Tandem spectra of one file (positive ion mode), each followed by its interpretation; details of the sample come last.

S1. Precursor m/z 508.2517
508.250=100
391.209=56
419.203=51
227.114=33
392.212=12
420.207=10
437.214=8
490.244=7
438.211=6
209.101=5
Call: Formula candidates: C30H38NO4S+ 0.11. Eluted at 43 s.

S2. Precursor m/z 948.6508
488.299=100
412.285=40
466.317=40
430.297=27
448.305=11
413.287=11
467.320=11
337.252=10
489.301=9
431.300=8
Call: [2M+NH4]+ of C26H43NO6; best candidate, uncertain: glycocholic acid, CC(CCC(=O)NCC(=O)O)C1CCC2C3C(O)CC4CC(O)CCC4(C)C3CC(O)C12C. Another ion of the same compound would help confirm this. Estimated probability 0.54. Eluted at 94 s.
Fragment ions: 430.297 C26H40NO4+

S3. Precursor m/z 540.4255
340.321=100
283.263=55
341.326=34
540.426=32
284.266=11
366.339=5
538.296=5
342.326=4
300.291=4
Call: Ion C31H58NO6+, likely [M+H]+ of C31H57NO6; structure open. Estimated probability 0.81. Eluted at 196 s.
Candidates for C31H57NO6 [M+H]+, with the chance of each: CCCCCCCCCCCCCCCC(=O)OCCN1C(C)(C)CC(OC(=O)CCC(=O)O)CC1(C)C (in silico) 23%; not listed 77%
Fragment ions: 283.263 C18H35O2+; 300.291 C18H38NO2+; 340.321 C21H42NO2+; 366.339 C23H44NO2+; 540.426 C31H58NO6+ (precursor)

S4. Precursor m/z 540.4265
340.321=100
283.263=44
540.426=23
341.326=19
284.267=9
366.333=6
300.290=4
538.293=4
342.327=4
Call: Ion C31H58NO6+, likely [M+H]+ of C31H57NO6; structure open. This scan alone may not settle the call. Estimated probability 0.73. Eluted at 203 s.
Candidates for C31H57NO6 [M+H]+, with the chance of each: CCCCCCCCCCCCCCCC(=O)OCCN1C(C)(C)CC(OC(=O)CCC(=O)O)CC1(C)C (in silico) 18%; not listed 82%
Fragment ions: 283.263 C18H35O2+; 300.290 C18H38NO2+; 340.321 C21H42NO2+; 366.333 C23H44NO2+; 540.426 C31H58NO6+ (precursor)

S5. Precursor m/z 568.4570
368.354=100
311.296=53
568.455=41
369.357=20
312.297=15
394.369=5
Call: Ion C33H62NO6+, likely [M+H]+ of C33H61NO6; structure open. Estimated probability 0.84. Eluted at 236 s.
Candidates for C33H61NO6 [M+H]+, with the chance of each: CCCCCCCCCCCCCCCCCC(=O)OCCN1C(C)(C)CC(OC(=O)CCC(=O)O)CC1(C)C (in silico) 21%; not listed 79%
Fragment ions: 311.296 C20H39O2+; 368.354 C23H46NO2+; 394.369 C25H48NO2+; 568.455 C33H62NO6+ (precursor)

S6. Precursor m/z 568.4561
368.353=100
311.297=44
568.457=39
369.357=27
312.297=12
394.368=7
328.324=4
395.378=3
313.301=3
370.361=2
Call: Ion C33H62NO6+, likely [M+H]+ of C33H61NO6; structure open. Estimated probability 0.84. Eluted at 240 s.
Candidates for C33H61NO6 [M+H]+, with the chance of each: CCCCCCCCCCCCCCCCCC(=O)OCCN1C(C)(C)CC(OC(=O)CCC(=O)O)CC1(C)C (in silico) 21%; not listed 79%
Fragment ions: 311.297 C20H39O2+; 368.353 C23H46NO2+; 394.368 C25H48NO2+; 568.457 C33H62NO6+ (precursor)

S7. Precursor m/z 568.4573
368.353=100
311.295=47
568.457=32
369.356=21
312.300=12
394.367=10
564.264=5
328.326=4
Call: Ion C33H62NO6+, likely [M+H]+ of C33H61NO6; structure open. Estimated probability 0.84. Eluted at 248 s.
Candidates for C33H61NO6 [M+H]+, with the chance of each: CCCCCCCCCCCCCCCCCC(=O)OCCN1C(C)(C)CC(OC(=O)CCC(=O)O)CC1(C)C (in silico) 21%; not listed 79%
Fragment ions: 311.295 C20H39O2+; 368.353 C23H46NO2+; 394.367 C25H48NO2+; 568.457 C33H62NO6+ (precursor)

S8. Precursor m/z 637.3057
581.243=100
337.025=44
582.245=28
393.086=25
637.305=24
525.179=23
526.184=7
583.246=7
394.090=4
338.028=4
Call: Tentative composition C33H51O8P2+. Estimated probability 0.58. Eluted at 262 s.
Candidates for C33H50O8P2 [M+H]+, with the chance of each: CC(C)(C)c1ccc(OP2(=O)OCC3(CO2)COP(=O)(Oc2ccc(C(C)(C)C)cc2C(C)(C)C)OC3)c(C(C)(C)C)c1 47%; not listed 53%
Fragment ions: 393.086 C15H23O8P2+; 525.179 C25H35O8P2+; 581.243 C29H43O8P2+; 637.305 C33H51O8P2+ (precursor)

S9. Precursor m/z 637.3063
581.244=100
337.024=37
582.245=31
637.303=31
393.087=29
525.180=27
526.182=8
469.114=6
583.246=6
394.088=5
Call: Tentative composition C33H51O8P2+. Estimated probability 0.58. Eluted at 265 s.
Candidates for C33H50O8P2 [M+H]+, with the chance of each: CC(C)(C)c1ccc(OP2(=O)OCC3(CO2)COP(=O)(Oc2ccc(C(C)(C)C)cc2C(C)(C)C)OC3)c(C(C)(C)C)c1 47%; not listed 53%
Fragment ions: 393.087 C15H23O8P2+; 469.114 C21H27O8P2+; 525.180 C25H35O8P2+; 581.244 C29H43O8P2+; 637.303 C33H51O8P2+ (precursor)

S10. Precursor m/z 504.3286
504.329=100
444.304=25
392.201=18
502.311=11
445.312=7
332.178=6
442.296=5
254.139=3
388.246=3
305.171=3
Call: Neutral losses: C2H4O2 to 444.304. Formula candidates: C24H46N3O8+ 0.11. Eluted at 276 s.

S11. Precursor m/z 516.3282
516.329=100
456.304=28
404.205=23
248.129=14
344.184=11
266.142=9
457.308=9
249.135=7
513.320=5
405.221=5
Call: Ion C28H47NNaO6+, likely [M+Na]+ of C28H47NO6; structure open. This scan alone may not settle the call. Estimated probability 0.83. Eluted at 281 s.
Fragment ions: 248.129 C14H18NO3+; 249.135 C11H21O6+; 344.184 C18H27NNaO4+; 404.205 C20H31NNaO6+; 405.221 C21H34NaO6+; 456.304 C26H43NNaO4+; 516.329 C28H47NNaO6+ (precursor)

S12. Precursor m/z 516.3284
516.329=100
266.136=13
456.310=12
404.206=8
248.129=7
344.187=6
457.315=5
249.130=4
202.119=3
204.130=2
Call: Ion C28H47NNaO6+, likely [M+Na]+ of C28H47NO6; structure open. Estimated probability 0.87. Eluted at 284 s.
Fragment ions: 202.119 C11H17NNaO+; 248.129 C14H18NO3+; 249.130 C18H17O+; 404.206 C20H31NNaO6+; 456.310 C26H43NNaO4+; 516.329 C28H47NNaO6+ (precursor)

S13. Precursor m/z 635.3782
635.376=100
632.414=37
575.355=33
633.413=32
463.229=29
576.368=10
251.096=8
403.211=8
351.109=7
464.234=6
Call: Ion C33H56NaO10+, likely [M+Na]+ of C33H56O10; structure open. Estimated probability 0.80. Eluted at 287 s.
Fragment ions: 403.211 C21H32NaO6+; 463.229 C23H36NaO8+; 575.355 C31H52NaO8+; 635.376 C33H56NaO10+ (precursor)

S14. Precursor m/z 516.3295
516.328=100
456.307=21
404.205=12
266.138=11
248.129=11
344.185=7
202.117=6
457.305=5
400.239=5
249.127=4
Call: Ion C28H47NNaO6+, likely [M+Na]+ of C28H47NO6; structure open. Estimated probability 0.89. Eluted at 292 s.
Fragment ions: 248.129 C14H18NO3+; 344.185 C18H27NNaO4+; 404.205 C20H31NNaO6+; 456.307 C26H43NNaO4+; 516.328 C28H47NNaO6+ (precursor)

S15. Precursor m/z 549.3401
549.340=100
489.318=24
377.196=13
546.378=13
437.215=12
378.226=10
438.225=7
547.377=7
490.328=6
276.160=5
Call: Tentative composition C29H50NaO8+. Estimated probability 0.51. Eluted at 292 s.
Fragment ions: 377.196 C19H30NaO6+; 437.215 C21H34NaO8+; 489.318 C27H46NaO6+; 549.340 C29H50NaO8+ (precursor)

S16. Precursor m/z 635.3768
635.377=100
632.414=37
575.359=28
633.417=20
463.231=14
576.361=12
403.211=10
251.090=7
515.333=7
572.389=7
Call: Ion C33H56NaO10+, likely [M+Na]+ of C33H56O10; structure open. Estimated probability 0.80. Eluted at 294 s.
Fragment ions: 403.211 C21H32NaO6+; 463.231 C23H36NaO8+; 635.377 C33H56NaO10+ (precursor)

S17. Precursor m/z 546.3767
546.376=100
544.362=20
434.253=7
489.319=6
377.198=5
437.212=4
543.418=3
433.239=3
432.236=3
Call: Formula candidates: C32H52NO6+ 0.13. Eluted at 329 s.

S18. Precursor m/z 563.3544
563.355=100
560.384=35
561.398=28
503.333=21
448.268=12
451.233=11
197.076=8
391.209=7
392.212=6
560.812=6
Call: Tentative composition C30H52NaO8+. This scan alone may not settle the call. Eluted at 334 s.

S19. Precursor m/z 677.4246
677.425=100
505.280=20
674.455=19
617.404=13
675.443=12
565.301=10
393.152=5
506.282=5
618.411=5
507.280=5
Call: Tentative composition C36H62NaO10+. Estimated probability 0.66. Eluted at 334 s.
Fragment ions: 393.152 C18H26NaO8+; 505.280 C26H42NaO8+; 565.301 C28H46NaO10+; 677.425 C36H62NaO10+ (precursor)

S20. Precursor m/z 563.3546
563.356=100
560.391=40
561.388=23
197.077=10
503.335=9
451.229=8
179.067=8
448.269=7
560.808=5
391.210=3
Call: Tentative composition C30H52NaO8+. Eluted at 336 s.

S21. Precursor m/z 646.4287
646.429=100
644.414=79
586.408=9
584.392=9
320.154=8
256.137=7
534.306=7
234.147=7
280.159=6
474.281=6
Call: Tentative composition C35H61NNaO8+. This scan alone may not settle the call. Eluted at 337 s.

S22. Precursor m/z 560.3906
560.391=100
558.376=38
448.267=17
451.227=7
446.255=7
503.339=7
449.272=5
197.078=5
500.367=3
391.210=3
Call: Tentative composition C31H55NNaO6+. This scan alone may not settle the call. Eluted at 338 s.

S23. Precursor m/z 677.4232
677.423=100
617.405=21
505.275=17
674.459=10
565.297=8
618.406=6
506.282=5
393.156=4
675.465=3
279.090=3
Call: Tentative composition C36H62NaO10+. Estimated probability 0.66. Eluted at 339 s.
Fragment ions: 393.156 C18H26NaO8+; 505.275 C26H42NaO8+; 565.297 C28H46NaO10+; 677.423 C36H62NaO10+ (precursor)

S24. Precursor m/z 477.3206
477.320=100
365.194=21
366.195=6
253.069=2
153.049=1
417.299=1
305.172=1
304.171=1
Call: Tentative composition C26H46NaO6+. Estimated probability 0.62. Eluted at 340 s.
Fragment ions: 365.194 C18H30NaO6+; 477.320 C26H46NaO6+ (precursor)

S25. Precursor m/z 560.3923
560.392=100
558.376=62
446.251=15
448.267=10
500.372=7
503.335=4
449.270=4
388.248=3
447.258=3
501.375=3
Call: Tentative composition C31H55NNaO6+. This scan alone may not settle the call. Eluted at 341 s.

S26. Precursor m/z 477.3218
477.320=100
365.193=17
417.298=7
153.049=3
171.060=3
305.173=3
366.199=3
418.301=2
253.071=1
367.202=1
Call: Tentative composition C26H46NaO6+. Estimated probability 0.62. Eluted at 343 s.
Fragment ions: 305.173 C16H26NaO4+; 365.193 C18H30NaO6+; 417.298 C24H42NaO4+; 477.320 C26H46NaO6+ (precursor)

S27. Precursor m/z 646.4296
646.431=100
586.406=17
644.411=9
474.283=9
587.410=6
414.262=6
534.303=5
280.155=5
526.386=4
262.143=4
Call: Tentative composition C35H61NNaO8+. Estimated probability 0.69. Eluted at 345 s.
Fragment ions: 280.155 C15H22NO4+; 414.262 C23H37NNaO4+; 474.283 C25H41NNaO6+; 534.303 C27H45NNaO8+; 586.406 C33H57NNaO6+; 646.431 C35H61NNaO8+ (precursor)

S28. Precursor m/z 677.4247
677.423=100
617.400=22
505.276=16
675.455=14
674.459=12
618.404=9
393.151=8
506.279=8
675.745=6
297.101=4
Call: Tentative composition C36H62NaO10+. Estimated probability 0.66. Eluted at 345 s.
Fragment ions: 393.151 C18H26NaO8+; 505.276 C26H42NaO8+; 617.400 C34H58NaO8+; 677.423 C36H62NaO10+ (precursor)

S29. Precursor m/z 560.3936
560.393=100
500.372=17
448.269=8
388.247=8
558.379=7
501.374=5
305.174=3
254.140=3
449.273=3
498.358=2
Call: Ion C31H55NNaO6+, likely [M+Na]+ of C31H55NO6; structure open. Estimated probability 0.83. Eluted at 347 s.
Fragment ions: 254.140 C13H20NO4+; 388.247 C21H35NNaO4+; 448.269 C23H39NNaO6+; 500.372 C29H51NNaO4+; 560.393 C31H55NNaO6+ (precursor)

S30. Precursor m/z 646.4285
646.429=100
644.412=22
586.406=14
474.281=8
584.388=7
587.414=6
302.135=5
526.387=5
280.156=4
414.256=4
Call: Tentative composition C35H61NNaO8+. This scan alone may not settle the call. Estimated probability 0.62. Eluted at 348 s.
Fragment ions: 280.156 C15H22NO4+; 302.135 C15H21NNaO4+; 474.281 C25H41NNaO6+; 584.388 C33H55NNaO6+; 586.406 C33H57NNaO6+; 646.429 C35H61NNaO8+ (precursor)

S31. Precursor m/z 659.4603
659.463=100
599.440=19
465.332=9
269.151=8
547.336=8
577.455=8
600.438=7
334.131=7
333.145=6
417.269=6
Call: Ion C36H64N2NaO7+, likely [M+Na]+ of C36H64N2O7; structure open. Estimated probability 0.90. Eluted at 349 s.
Fragment ions: 547.336 C28H48N2NaO7+; 599.440 C34H60N2NaO5+; 659.463 C36H64N2NaO7+ (precursor)

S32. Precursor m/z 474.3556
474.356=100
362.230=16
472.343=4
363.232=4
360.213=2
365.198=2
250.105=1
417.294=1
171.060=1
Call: Formula candidates: C24H48N3O6+ 0.12. Eluted at 352 s.

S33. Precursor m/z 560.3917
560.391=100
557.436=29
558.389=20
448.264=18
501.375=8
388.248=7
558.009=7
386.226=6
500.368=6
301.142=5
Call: Tentative composition C31H55NNaO6+. This scan alone may not settle the call. Eluted at 352 s.

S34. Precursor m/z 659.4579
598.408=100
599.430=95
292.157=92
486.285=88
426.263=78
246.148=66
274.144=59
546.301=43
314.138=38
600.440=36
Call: Ion C36H64N2NaO7+, likely [M+Na]+ of C36H64N2O7; structure open. This scan alone may not settle the call. Estimated probability 0.81. Eluted at 352 s.
Fragment ions: 426.263 C24H37NNaO4+; 486.285 C26H41NNaO6+; 598.408 C34H57NNaO6+; 599.430 C35H60NaO6+

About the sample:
Organism or sample type: Pseudomonas fluorescens
Acquired on: micrOTOF-Q II
Sample: method: micrOTOF-Q II; material: bacterial culture extract
Data set: 370 UK Pseudomonas
Repository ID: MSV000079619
